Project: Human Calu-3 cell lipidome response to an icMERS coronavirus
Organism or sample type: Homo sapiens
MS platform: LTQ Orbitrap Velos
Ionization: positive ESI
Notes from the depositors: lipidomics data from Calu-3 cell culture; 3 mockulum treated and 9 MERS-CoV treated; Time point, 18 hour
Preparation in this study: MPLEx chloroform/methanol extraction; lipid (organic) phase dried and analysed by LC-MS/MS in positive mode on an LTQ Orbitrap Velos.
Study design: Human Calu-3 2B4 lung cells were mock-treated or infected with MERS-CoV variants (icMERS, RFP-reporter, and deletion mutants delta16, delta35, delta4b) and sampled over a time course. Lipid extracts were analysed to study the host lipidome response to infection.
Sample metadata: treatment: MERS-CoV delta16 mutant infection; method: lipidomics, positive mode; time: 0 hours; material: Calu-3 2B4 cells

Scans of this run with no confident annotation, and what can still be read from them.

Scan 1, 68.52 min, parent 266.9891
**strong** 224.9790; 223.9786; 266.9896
Reads as inorganic or metal-containing ion. Confidence 0.80.

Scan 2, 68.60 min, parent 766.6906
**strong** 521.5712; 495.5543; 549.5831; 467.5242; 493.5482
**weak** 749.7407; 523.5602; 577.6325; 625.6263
Ion formula C47H92NO6+; adduct and structure open. A better scan would help confirm this.

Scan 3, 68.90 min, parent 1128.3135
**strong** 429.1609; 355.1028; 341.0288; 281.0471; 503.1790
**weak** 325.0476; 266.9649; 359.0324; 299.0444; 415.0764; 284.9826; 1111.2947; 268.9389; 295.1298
Reads as siloxane background ion. A better scan would help confirm this. Confidence 0.93.

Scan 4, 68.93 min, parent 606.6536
**strong** 606.6554 [precursor]; 284.2949 [C18H38NO+]; 340.3576 [C22H46NO+]
**weak** 356.3890 [C23H50NO+]; 300.3264 [C19H42NO+]; 326.3418 [C21H44NO+]; 298.3109 [C19H40NO+]; 312.3261 [C20H42NO+]; 97.1011; 95.0852; 109.1010; 322.3460; 270.2795; 111.1167
Best ion formula, uncertain: C41H84NO+. Confidence 0.67.
Chance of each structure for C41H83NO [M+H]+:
CCCCCCCCCCCCCCCCCCCCCC(=O)NCCCCCCCCCCCCCCCCCCC (in silico) 7%
CCCCCCCCCCCCCCCCCCCCCCCNC(=O)CCCCCCCCCCCCCCCCC (in silico) 5%
not listed 88%

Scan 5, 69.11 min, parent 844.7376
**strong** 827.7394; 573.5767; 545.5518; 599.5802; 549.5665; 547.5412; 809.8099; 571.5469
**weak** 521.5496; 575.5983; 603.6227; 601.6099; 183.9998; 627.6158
Best ion formula, uncertain: C53H98NO6+. A better scan would help confirm this.

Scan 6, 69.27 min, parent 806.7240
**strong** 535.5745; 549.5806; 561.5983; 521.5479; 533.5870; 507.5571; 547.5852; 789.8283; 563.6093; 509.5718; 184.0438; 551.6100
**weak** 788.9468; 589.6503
Ion formula C50H96NO6+; adduct and structure open. A better scan would help confirm this.

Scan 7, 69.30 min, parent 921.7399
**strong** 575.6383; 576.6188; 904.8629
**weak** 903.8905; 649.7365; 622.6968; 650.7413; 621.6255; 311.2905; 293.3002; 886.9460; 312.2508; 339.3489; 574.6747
Best ion formula, uncertain: C54H102N2O7P+. This ion alone may not settle the call. Confidence 0.61.

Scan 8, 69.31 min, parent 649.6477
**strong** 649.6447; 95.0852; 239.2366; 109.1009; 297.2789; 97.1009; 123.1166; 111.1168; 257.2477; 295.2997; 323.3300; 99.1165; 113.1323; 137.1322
Candidate ion formulas, none certain: C43H85O3+ 0.86. If right, neutral C43H84O3, [M+H]+. If C43H85O3+: peaks explained: 323.3300 C22H43O+, 297.2789 C19H37O2+, 295.2997 C20H39O+, 257.2477 C16H33O2+, 239.2366 C16H31O+, 137.1322 C10H17+, 123.1166 C9H15+, 113.1323 C8H17+, 111.1168 C8H15+, 109.1009 C8H13+, 99.1165 C7H15+, 97.1009 C7H13+, 95.0852 C7H11+.

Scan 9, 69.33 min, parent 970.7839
**strong** 625.5972; 953.7968; 649.5716 [C48H73+]; 623.5920
**weak** 697.6050; 671.5711; 339.2692 [C24H35O+]; 313.2345; 627.6840; 311.2285; 935.8334; 885.7765; 293.2087; 295.2032
Best ion formula, uncertain: C63H104NO6+. Class: Glycerolipids. A better scan would help confirm this. Confidence 0.85.

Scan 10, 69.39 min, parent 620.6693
**strong** 620.6709 [precursor]
**weak** 340.3579 [C22H46NO+]; 284.2951 [C18H38NO+]; 312.3263 [C20H42NO+]; 341.3607; 284.3304 [C19H42N+]
Best ion formula, uncertain: C42H86NO+. Confidence 0.67.
Chance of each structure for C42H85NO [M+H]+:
N-icosyldocosanamide, CCCCCCCCCCCCCCCCCCCCCC(=O)NCCCCCCCCCCCCCCCCCCCC 30%
N-docosylicosanamide, CCCCCCCCCCCCCCCCCCCCCCNC(=O)CCCCCCCCCCCCCCCCCCC 12%
N-tetracosyloctadecanamide, CCCCCCCCCCCCCCCCCCCCCCCCNC(=O)CCCCCCCCCCCCCCCCC 6%
not listed 52%

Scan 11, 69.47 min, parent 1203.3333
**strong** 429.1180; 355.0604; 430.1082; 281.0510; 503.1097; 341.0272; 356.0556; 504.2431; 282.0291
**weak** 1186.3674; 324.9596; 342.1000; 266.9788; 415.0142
Reads as siloxane background ion. A better scan would help confirm this. Confidence 0.93.

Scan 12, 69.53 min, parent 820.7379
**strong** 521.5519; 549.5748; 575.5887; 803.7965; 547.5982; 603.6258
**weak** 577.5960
Ion formula C51H98NO6+; adduct and structure open. A better scan would help confirm this.

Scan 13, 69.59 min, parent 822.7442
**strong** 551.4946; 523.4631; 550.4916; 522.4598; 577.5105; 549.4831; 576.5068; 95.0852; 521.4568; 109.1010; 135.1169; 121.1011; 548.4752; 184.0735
Best ion formula, uncertain: C51H98NO6+. What was isolated is the M+2 isotope of that ion.

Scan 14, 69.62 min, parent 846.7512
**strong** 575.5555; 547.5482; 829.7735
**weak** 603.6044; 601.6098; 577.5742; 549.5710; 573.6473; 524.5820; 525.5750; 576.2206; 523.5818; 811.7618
Best ion formula, uncertain: C53H100NO6+. A better scan would help confirm this.

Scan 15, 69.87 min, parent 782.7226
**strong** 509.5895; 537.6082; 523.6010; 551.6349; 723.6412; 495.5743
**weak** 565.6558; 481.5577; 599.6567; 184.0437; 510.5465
Best ion formula, uncertain: C48H96NO6+. A better scan would help confirm this.

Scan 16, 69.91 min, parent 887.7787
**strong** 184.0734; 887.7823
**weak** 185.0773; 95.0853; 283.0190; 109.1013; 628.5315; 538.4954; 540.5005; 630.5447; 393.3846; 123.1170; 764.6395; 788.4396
By mass alone: 123.1170 C9H15+, 109.1013 C8H13+, 95.0853 C7H11+.

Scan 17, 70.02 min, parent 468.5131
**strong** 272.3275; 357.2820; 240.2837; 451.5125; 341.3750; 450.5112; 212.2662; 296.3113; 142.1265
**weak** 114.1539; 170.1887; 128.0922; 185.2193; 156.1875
Ion formula C31H66NO+; adduct and structure open. A better scan would help confirm this. Some main peaks are unassigned, so the spectrum may be mixed.

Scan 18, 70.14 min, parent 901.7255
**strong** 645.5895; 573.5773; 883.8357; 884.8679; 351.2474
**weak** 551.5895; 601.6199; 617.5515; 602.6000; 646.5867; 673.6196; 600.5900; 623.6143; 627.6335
Ion formula C57H98NaO6+; adduct and structure open. A better scan would help confirm this.

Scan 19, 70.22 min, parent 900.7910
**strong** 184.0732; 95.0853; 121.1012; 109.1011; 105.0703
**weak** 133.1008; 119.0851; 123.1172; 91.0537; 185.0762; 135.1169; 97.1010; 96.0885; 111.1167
By mass alone: 135.1169 C10H15+, 133.1008 C10H13+, 123.1172 C9H15+, 121.1012 C9H13+, 119.0851 C9H11+, 111.1167 C8H15+, 109.1011 C8H13+, 105.0703 C8H9+, 97.1010 C7H13+, 95.0853 C7H11+, 91.0537 C7H7+.

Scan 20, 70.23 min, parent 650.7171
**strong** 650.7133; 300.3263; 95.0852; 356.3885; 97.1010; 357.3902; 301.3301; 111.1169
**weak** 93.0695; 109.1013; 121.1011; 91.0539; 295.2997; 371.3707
By mass alone: 121.1011 C9H13+, 111.1169 C8H15+, 109.1013 C8H13+, 97.1010 C7H13+, 95.0852 C7H11+, 93.0695 C7H9+, 91.0539 C7H7+. Candidate ion formulas, none certain: C44H92NO+ 0.48.

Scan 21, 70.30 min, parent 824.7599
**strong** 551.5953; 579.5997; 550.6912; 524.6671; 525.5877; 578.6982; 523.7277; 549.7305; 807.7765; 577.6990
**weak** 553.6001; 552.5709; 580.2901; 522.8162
Best ion formula, uncertain: C51H100NO6+. What was isolated is the M+2 isotope of that ion.

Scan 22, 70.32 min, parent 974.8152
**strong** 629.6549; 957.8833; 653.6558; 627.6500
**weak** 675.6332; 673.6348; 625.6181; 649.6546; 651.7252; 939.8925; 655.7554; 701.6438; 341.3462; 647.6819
Best ion formula, uncertain: C63H108NO6+.

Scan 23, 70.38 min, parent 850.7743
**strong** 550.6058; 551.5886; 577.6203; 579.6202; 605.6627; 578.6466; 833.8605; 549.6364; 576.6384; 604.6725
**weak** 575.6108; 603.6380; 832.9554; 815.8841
Best ion formula, uncertain: C53H102NO6+. What was isolated is the M+2 isotope of that ion.

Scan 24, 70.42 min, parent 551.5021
**strong** 551.5005 [precursor]
**weak** 95.0853 [C7H11+]; 239.2371 [C16H31O+]; 109.1010 [C8H13+]; 123.1168 [C9H15+]; 97.1009 [C7H13+]; 137.1325 [C10H17+]; 111.1167 [C8H15+]; 211.2058 [C14H27O+]; 121.1012 [C9H13+]; 135.1170 [C10H15+]; 266.2564; 212.2090; 151.1481 [C11H19+]
Ion formula C35H67O4+; adduct and structure open. Class: Glycerolipids. Confidence 1.00.

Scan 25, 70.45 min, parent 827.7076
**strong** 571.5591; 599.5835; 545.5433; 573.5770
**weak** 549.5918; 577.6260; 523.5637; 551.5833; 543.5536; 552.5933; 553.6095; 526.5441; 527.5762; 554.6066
Ion formula C51H96NaO6+; adduct and structure open. A better scan would help confirm this.

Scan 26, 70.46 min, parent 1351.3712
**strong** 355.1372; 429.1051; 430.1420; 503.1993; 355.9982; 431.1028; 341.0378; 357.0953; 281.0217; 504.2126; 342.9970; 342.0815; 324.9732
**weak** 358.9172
Reads as siloxane background ion. A better scan would help confirm this. Confidence 0.93.

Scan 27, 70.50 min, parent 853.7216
**strong** 571.5698; 597.5958; 599.5967 [C38H79O4+]; 625.6141 [C40H81O4+]
**weak** 549.5949 [C38H77O+]; 577.6141; 575.5876; 552.5928; 553.5581; 580.6477; 579.6659; 578.6145; 551.6860; 573.6089
Ion formula C53H98NaO6+; adduct and structure open. Class: Glycerolipids. A better scan would help confirm this. Confidence 0.94.

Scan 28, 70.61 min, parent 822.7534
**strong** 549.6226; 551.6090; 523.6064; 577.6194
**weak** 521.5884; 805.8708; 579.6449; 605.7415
Best ion formula, uncertain: C51H100NO6+. A better scan would help confirm this.

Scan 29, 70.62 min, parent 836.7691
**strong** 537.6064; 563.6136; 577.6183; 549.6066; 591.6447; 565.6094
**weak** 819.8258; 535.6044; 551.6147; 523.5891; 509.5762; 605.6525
Ion formula C52H102NO6+; adduct and structure open. A better scan would help confirm this.
